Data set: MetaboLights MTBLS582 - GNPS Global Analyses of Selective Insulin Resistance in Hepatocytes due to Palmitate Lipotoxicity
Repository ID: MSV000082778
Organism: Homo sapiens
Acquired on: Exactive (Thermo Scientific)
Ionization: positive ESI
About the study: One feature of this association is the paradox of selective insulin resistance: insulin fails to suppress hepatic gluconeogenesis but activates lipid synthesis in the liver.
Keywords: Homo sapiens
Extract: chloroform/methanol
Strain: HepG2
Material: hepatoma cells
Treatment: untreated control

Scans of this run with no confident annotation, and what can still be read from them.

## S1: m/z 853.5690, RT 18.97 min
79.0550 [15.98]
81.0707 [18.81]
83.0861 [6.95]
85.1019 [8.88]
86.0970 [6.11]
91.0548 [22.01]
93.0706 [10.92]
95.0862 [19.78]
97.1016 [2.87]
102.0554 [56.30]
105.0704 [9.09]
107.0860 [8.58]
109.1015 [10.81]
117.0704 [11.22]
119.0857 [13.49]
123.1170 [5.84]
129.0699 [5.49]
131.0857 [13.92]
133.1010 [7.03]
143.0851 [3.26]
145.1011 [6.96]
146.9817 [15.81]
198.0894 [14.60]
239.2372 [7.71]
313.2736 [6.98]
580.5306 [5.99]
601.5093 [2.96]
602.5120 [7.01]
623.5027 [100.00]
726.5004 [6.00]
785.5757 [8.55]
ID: Fragments with one fitting formula: 131.0857 C10H11+, 129.0699 C10H9+, 123.1170 C9H15+, 119.0857 C9H11+, 117.0704 C9H9+, 109.1015 C8H13+, 107.0860 C8H11+, 105.0704 C8H9+, 102.0554 C4H8NO2+, 95.0862 C7H11+, 93.0706 C7H9+, 91.0548 C7H7+, 86.0970 C5H12N+, 85.1019 C6H13+, 83.0861 C6H11+, 81.0707 C6H9+, 79.0550 C6H7+. No formula scored well. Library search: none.

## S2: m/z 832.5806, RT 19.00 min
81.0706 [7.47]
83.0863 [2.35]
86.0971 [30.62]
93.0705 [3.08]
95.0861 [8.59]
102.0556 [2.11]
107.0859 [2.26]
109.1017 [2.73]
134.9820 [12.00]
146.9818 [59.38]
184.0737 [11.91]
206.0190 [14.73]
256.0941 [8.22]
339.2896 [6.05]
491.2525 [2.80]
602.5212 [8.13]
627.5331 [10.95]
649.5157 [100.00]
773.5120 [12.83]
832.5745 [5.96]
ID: Composition C46H84NNaO8P+; not identified further. Likely class: Glycerophospholipids. Confidence 0.97.
Annotated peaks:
- m/z 773.5120 C43H75NaO8P+ loss of C3H9N
- m/z 627.5331 C39H72NaO4+
- m/z 339.2896 C21H39O3+
- m/z 206.0190 C4H10NNaO5P+
- m/z 146.9818 C2H5NaO4P+
- m/z 134.9820 CH5NaO4P+
- m/z 95.0861 C7H11+
- m/z 86.0971 C5H12N+
- m/z 81.0706 C6H9+

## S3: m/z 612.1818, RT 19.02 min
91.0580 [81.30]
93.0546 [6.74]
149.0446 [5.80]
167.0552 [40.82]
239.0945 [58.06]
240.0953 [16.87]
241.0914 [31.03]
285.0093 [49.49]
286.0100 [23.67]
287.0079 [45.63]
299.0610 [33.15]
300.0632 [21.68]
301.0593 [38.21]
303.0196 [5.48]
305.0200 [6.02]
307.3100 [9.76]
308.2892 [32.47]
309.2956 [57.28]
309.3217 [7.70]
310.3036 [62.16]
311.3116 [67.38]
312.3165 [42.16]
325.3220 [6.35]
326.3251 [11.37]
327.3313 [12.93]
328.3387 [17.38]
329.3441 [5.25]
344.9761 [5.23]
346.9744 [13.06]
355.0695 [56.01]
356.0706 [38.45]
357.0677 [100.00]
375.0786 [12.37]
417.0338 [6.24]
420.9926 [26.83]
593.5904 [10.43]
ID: Fragments with one fitting formula: 93.0546 C3H9O3+. No formula scored well. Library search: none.

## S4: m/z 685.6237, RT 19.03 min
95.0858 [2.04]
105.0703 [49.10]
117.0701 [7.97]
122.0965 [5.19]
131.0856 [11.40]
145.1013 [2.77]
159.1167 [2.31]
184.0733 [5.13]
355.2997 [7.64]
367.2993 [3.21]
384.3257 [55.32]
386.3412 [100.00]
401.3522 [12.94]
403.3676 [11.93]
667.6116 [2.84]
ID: Ion formula probably C44H81N2O3+.

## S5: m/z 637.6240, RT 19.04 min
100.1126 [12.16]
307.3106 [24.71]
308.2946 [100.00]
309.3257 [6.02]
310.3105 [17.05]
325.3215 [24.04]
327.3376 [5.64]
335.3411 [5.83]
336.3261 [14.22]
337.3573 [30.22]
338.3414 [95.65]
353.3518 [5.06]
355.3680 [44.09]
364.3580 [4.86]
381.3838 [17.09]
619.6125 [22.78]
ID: Ion C40H81N2O3+, likely [M+H]+ of C40H80N2O3; structure open.

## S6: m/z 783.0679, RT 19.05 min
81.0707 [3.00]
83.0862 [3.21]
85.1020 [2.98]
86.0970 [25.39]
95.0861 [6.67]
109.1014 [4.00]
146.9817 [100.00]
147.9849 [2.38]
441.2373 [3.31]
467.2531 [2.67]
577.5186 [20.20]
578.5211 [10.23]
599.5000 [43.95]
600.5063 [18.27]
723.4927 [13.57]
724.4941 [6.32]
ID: Fragments with one fitting formula: 95.0861 C7H11+, 86.0970 C5H12N+. No formula scored well. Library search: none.

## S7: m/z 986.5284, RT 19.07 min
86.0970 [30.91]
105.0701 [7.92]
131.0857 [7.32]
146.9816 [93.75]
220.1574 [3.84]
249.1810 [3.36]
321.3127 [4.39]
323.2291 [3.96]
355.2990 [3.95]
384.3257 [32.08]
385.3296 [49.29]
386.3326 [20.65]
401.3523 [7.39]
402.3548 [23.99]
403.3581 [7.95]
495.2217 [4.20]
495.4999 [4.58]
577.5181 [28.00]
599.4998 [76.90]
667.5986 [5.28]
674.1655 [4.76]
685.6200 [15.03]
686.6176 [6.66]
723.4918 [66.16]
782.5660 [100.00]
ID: Fragments with one fitting formula: 131.0857 C10H11+, 105.0701 C8H9+, 86.0970 C5H12N+. No formula scored well. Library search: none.

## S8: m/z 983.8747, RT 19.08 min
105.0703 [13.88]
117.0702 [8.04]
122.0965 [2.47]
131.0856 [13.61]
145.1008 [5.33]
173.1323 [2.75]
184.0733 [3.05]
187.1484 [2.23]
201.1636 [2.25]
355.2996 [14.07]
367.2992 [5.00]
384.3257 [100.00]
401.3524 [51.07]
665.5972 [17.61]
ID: Fragments with one fitting formula: 131.0856 C10H11+, 117.0702 C9H9+, 105.0703 C8H9+. No formula scored well. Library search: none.

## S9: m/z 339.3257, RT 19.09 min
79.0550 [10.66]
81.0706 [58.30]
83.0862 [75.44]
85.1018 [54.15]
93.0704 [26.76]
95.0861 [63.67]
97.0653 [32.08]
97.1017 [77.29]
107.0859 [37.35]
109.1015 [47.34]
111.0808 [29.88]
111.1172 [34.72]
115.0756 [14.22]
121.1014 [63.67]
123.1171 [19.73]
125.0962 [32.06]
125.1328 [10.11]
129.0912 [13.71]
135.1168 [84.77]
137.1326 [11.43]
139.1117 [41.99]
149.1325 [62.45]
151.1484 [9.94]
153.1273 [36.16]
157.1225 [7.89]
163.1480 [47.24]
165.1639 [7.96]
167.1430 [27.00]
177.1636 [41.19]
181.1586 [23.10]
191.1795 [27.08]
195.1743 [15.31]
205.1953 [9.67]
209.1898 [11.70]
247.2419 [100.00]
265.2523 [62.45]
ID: Composition C22H43O2+; not identified further. Likely class: Fatty Acyls. Confidence 1.00.
Annotated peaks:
- m/z 209.1898 C14H25O+
- m/z 195.1743 C13H23O+
- m/z 181.1586 C12H21O+
- m/z 177.1636 C13H21+
- m/z 167.1430 C11H19O+
- m/z 165.1639 C12H21+
- m/z 163.1480 C12H19+
- m/z 157.1225 C9H17O2+
- m/z 153.1273 C10H17O+
- m/z 151.1484 C11H19+
- m/z 149.1325 C11H17+
- m/z 139.1117 C9H15O+
- m/z 137.1326 C10H17+
- m/z 135.1168 C10H15+
- m/z 129.0912 C7H13O2+
- m/z 125.1328 C9H17+
- m/z 125.0962 C8H13O+
- m/z 123.1171 C9H15+
- m/z 121.1014 C9H13+
- m/z 115.0756 C6H11O2+
- m/z 111.1172 C8H15+
- m/z 111.0808 C7H11O+
- m/z 109.1015 C8H13+
- m/z 107.0859 C8H11+
- m/z 97.1017 C7H13+
- m/z 97.0653 C6H9O+
- m/z 95.0861 C7H11+
- m/z 93.0704 C7H9+
- m/z 85.1018 C6H13+
- m/z 83.0862 C6H11+
- m/z 81.0706 C6H9+
- m/z 79.0550 C6H7+

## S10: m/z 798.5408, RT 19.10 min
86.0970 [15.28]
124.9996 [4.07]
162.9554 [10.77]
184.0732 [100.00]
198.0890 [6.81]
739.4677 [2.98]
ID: Ion C42H82KNO8P+, likely [M+K]+ of C42H82NO8P; structure open. Likely class: Glycerophospholipids. This scan alone may not settle the call. Confidence 0.83.
Annotated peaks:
- m/z 162.9554 C2H5KO4P+
- m/z 86.0970 C5H12N+

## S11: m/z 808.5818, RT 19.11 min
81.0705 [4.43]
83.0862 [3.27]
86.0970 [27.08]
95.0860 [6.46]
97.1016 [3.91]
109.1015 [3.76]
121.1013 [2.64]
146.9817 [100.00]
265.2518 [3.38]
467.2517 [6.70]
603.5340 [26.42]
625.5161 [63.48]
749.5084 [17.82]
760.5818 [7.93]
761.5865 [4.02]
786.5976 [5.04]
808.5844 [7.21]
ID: Ion C44H84NNaO8P+, likely [M+Na]+ of C44H84NO8P; structure open. Likely class: Glycerophospholipids. Confidence 0.71.
Annotated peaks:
- m/z 808.5844 precursor
- m/z 603.5340 C37H72NaO4+
- m/z 146.9817 C2H5NaO4P+
- m/z 95.0860 C7H11+
- m/z 86.0970 C5H12N+
- m/z 81.0705 C6H9+

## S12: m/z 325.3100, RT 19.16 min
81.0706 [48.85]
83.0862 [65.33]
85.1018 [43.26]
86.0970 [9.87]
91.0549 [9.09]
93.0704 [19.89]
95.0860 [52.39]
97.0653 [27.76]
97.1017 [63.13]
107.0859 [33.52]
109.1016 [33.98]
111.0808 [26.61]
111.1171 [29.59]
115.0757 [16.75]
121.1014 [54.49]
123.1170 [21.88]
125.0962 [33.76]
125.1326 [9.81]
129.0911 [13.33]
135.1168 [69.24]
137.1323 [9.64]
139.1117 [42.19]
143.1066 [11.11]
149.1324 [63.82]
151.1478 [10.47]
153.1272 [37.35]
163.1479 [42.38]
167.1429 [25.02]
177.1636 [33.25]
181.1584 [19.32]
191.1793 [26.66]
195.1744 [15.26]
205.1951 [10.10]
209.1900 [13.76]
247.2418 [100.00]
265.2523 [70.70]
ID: Composition C21H41O2+; not identified further. Likely class: Fatty Acyls. Confidence 1.00.
Annotated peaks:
- m/z 209.1900 C14H25O+
- m/z 195.1744 C13H23O+
- m/z 181.1584 C12H21O+
- m/z 177.1636 C13H21+
- m/z 167.1429 C11H19O+
- m/z 163.1479 C12H19+
- m/z 153.1272 C10H17O+
- m/z 151.1478 C11H19+
- m/z 149.1324 C11H17+
- m/z 143.1066 C8H15O2+
- m/z 139.1117 C9H15O+
- m/z 137.1323 C10H17+
- m/z 135.1168 C10H15+
- m/z 129.0911 C7H13O2+
- m/z 125.1326 C9H17+
- m/z 125.0962 C8H13O+
- m/z 123.1170 C9H15+
- m/z 121.1014 C9H13+
- m/z 115.0757 C6H11O2+
- m/z 111.1171 C8H15+
- m/z 111.0808 C7H11O+
- m/z 109.1016 C8H13+
- m/z 107.0859 C8H11+
- m/z 97.1017 C7H13+
- m/z 97.0653 C6H9O+
- m/z 95.0860 C7H11+
- m/z 93.0704 C7H9+
- m/z 91.0549 C7H7+
- m/z 85.1018 C6H13+
- m/z 83.0862 C6H11+
- m/z 81.0706 C6H9+

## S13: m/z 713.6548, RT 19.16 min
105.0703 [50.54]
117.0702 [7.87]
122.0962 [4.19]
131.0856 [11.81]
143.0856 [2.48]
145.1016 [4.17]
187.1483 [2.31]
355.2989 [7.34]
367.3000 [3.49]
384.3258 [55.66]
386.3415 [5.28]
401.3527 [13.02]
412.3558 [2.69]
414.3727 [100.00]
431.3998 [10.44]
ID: Fragments with one fitting formula: 131.0856 C10H11+, 117.0702 C9H9+, 105.0703 C8H9+. No formula scored well. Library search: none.

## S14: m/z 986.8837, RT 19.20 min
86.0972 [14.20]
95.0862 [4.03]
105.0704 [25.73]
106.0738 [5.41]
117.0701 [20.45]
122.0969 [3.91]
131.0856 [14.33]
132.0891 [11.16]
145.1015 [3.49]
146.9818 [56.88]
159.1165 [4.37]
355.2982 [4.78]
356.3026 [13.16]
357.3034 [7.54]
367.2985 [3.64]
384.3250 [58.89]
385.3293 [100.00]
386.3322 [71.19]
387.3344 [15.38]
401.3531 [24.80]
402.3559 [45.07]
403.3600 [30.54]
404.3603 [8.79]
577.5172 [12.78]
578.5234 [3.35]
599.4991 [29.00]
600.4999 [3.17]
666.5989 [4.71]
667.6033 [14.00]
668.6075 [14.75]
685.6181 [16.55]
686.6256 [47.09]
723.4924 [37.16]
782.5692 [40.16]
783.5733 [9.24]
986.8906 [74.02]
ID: Fragments with one fitting formula: 131.0856 C10H11+, 117.0701 C9H9+, 105.0704 C8H9+, 86.0972 C5H12N+. No formula scored well. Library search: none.

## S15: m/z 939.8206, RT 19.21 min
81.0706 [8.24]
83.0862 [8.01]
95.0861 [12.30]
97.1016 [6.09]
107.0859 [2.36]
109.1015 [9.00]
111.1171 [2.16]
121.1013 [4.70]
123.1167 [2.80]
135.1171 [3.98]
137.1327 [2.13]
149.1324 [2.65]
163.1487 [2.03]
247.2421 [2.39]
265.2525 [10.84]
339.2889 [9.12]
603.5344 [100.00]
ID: Fragments with one fitting formula: 109.1015 C8H13+, 97.1016 C7H13+, 95.0861 C7H11+, 83.0862 C6H11+, 81.0706 C6H9+. No formula scored well. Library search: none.

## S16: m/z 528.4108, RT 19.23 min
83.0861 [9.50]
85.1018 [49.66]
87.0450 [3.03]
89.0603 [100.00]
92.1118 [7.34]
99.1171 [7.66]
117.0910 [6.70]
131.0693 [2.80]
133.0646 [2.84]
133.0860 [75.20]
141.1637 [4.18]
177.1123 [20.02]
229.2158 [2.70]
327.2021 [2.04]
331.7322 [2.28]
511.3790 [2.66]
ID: [M+NH4]+ of C26H54O9; a weak lead is CCCCCCCCCCOCCOCCOCCOCCOCCOCCOCCOCCO or something close to it. Likely class: Organooxygen compounds. Confidence 0.52.
Annotated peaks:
- m/z 177.1123 C8H17O4+
- m/z 141.1637 C10H21+
- m/z 133.0860 C6H13O3+
- m/z 117.0910 C6H13O2+
- m/z 99.1171 C7H15+
- m/z 89.0603 C4H9O2+
- m/z 85.1018 C6H13+
- m/z 83.0861 C6H11+
Structure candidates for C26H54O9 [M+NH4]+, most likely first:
- CCCCCCCCCCOCCOCCOCCOCCOCCOCCOCCOCCO (0.47)
- CC(C)CCCCCCCOCCOCCOCCOCCOCCOCCOCCOCCO (0.08)
- CCCCCC(CCC)COCCOCCOCCOCCOCCOCCOCCOCCO (0.04)
- other (0.41)
